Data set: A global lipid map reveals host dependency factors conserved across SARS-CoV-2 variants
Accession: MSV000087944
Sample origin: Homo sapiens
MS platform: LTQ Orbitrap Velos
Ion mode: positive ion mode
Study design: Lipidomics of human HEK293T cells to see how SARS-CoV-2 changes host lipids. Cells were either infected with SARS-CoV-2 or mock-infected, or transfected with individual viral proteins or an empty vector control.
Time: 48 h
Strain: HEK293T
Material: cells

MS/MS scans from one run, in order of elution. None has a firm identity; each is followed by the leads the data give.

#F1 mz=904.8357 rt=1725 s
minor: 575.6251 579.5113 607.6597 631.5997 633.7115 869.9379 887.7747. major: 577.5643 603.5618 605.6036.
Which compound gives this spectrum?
Best ion formula, uncertain: C57H110NO6+.

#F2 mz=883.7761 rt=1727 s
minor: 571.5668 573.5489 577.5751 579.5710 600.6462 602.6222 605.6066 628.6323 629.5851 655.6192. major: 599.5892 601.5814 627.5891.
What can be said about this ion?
Composition C55H104NaO6+; not identified further. This scan alone may not settle the call.

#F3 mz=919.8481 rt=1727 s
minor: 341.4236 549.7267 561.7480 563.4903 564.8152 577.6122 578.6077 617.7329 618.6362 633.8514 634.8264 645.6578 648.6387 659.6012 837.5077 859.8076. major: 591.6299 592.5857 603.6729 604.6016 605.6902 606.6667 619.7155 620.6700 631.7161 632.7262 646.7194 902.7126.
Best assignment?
Best ion formula, uncertain: C57H111N2O6+. Another ion of the same compound would help confirm this.

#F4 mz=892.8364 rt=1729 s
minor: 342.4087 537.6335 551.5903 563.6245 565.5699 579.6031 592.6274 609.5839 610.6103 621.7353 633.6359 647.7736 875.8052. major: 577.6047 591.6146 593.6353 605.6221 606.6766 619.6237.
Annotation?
Best ion formula, uncertain: C56H110NO6+. This scan alone may not settle the call.

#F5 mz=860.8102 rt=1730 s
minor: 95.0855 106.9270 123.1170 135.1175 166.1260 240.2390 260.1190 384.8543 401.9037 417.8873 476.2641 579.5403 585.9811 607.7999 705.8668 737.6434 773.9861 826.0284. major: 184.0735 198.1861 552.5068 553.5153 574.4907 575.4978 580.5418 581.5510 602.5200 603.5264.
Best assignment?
Best ion formula, uncertain: C55H106NO5+. Confidence 0.80.
Fragment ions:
m/z 603.5264 C38H69NO4+•
m/z 581.5510 C37H73O4+
m/z 198.1861 C12H24NO+
m/z 184.0735 C9H12O4+•
m/z 135.1175 C10H15+
m/z 123.1170 C9H15+
m/z 95.0855 C7H11+
Candidates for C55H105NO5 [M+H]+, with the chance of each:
CCCC=CCC=CCCCCCCCC(=O)OCCCCCCCCCCCC(=O)NC(CO)C(O)CCCCCCCCCCCCCCCCCCCCCCCC (0.04)
CCCCCCC=CCC=CCCCCCCCC(=O)OCCCCCCCCCCCC(=O)NC(CO)C(O)CCCCCCCCCCCCCCCCCCCCC (0.04)
CCCCC=CCC=CCCCCCCCC(=O)OCCCCCCCCCCCC(=O)NC(CO)C(O)CCCCCCCCCCCCCCCCCCCCCCC (0.04)
CCCCCC=CCC=CCCCCCCCCCC(=O)OCCCCCCCCCCCC(=O)NC(CO)C(O)CCCCCCCCCCCCCCCCCCCC (0.04)
CCCCCC=CCC=CCCCCCCCC(=O)OCCCCCCCCCCCC(=O)NC(CO)C(O)CCCCCCCCCCCCCCCCCCCCCC (0.03)
not listed (0.81)

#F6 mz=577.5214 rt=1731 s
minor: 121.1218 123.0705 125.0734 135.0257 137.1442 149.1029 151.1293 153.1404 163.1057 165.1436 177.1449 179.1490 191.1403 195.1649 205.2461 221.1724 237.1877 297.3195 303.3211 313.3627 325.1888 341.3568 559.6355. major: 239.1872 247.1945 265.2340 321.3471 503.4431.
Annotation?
Best ion formula, uncertain: C37H69O4+. This scan alone may not settle the call. Much of the strong signal is not assigned to this ion.

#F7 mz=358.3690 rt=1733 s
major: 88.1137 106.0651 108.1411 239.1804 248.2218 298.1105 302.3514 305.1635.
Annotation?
Best ion formula, uncertain: C22H48NO2+. Much of the strong signal is not assigned to this ion.

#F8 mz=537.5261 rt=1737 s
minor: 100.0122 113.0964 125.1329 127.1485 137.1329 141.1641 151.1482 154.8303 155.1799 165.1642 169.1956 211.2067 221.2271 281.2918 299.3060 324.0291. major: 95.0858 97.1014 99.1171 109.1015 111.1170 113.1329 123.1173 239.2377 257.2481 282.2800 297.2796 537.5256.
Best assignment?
Tentative formulas, best first: C35H69O3+, score 0.86. If right, neutral C35H68O3, [M+H]+. Under C35H69O3+: fragments: 297.2796 C19H37O2+, 257.2481 C16H33O2+, 239.2377 C16H31O+, 221.2271 C16H29+, 211.2067 C14H27O+, 169.1956 C12H25+, 165.1642 C12H21+, 155.1799 C11H23+, 151.1482 C11H19+, 141.1641 C10H21+, 137.1329 C10H17+, 127.1485 C9H19+, 125.1329 C9H17+, 123.1173 C9H15+, 113.1329 C8H17+, 111.1170 C8H15+, 109.1015 C8H13+, 99.1171 C7H15+, 97.1014 C7H13+, 95.0858 C7H11+. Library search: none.

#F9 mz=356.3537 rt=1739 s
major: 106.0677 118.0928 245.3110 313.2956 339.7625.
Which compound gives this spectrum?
Composition C22H46NO2+; not identified further. Much of the strong signal is not assigned to this ion.

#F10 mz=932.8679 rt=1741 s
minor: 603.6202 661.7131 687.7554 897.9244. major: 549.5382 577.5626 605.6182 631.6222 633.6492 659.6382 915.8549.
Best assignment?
Best ion formula, uncertain: C59H114NO6+.

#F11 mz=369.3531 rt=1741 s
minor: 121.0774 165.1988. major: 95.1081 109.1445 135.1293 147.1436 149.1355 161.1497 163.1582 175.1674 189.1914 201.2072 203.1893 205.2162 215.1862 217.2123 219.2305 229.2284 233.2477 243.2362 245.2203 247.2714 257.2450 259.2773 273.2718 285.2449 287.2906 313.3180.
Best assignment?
Composition C27H45+; not identified further. This scan alone may not settle the call. Much of the strong signal is not assigned to this ion.

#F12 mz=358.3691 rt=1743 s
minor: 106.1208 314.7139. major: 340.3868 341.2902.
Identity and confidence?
Best ion formula, uncertain: C22H48NO2+.

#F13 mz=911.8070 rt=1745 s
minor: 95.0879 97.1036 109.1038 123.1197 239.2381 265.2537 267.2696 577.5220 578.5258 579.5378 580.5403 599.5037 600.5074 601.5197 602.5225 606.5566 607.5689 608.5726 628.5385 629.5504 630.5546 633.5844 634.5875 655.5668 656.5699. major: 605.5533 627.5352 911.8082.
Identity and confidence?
C57H108NaO6+; most likely C57H108O6 as [M+Na]+. No structure assigned. Class: Glycerolipids. Confidence 0.86.
Fragment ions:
m/z 911.8082 precursor
m/z 655.5668 C41H76NaO4+
m/z 633.5844 C41H77O4+
m/z 629.5504 C39H74NaO4+
m/z 627.5352 C39H72NaO4+
m/z 607.5689 C39H75O4+
m/z 605.5533 C39H73O4+
m/z 599.5037 C37H68NaO4+
m/z 579.5378 C37H71O4+
m/z 577.5220 C37H69O4+
m/z 267.2696 C18H35O+
m/z 265.2537 C18H33O+
m/z 239.2381 C16H31O+

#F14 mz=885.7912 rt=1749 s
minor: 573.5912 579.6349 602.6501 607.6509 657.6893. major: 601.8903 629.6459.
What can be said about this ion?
Composition C55H106NaO6+; not identified further. This scan alone may not settle the call. Much of the strong signal is not assigned to this ion.

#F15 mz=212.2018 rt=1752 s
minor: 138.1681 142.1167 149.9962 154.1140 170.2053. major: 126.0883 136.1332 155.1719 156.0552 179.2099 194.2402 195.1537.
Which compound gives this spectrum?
Best ion formula, uncertain: C13H26NO+. This scan alone may not settle the call. Much of the strong signal is not assigned to this ion.

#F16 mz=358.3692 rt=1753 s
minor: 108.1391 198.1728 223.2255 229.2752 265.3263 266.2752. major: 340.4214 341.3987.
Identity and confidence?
Composition C22H48NO2+; not identified further. Much of the strong signal is not assigned to this ion.

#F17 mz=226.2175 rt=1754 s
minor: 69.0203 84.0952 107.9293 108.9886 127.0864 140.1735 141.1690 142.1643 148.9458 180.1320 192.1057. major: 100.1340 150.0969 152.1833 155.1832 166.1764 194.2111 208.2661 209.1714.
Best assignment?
Best ion formula, uncertain: C14H28NO+. This scan alone may not settle the call. Much of the strong signal is not assigned to this ion.

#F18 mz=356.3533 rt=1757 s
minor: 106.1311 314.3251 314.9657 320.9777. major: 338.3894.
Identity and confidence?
Composition C22H46NO2+; not identified further. Much of the strong signal is not assigned to this ion.

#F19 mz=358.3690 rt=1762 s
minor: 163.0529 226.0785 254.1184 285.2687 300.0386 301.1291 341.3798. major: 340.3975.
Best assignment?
Best ion formula, uncertain: C22H48NO2+. Much of the strong signal is not assigned to this ion.
